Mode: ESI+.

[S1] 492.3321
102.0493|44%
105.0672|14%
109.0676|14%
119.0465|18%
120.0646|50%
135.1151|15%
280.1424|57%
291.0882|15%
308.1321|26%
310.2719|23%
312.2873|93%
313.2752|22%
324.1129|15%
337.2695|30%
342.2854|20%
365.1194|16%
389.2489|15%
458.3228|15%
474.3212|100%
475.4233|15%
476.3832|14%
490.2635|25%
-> Best ion formula, uncertain: C28H46NO6+. It comes off at 15.1 min.

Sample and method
Organism or sample type: Bacteria (unidentified marine isolate)
Mass spectrometer: micrOTOF-Q II
Study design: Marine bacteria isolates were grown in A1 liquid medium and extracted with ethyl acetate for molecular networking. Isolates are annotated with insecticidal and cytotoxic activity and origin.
Material: bacterial culture extract
Medium: A1 liquid medium
Insecticidal activity class: C
Method: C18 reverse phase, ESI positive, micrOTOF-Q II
Extract: ethyl acetate
Study: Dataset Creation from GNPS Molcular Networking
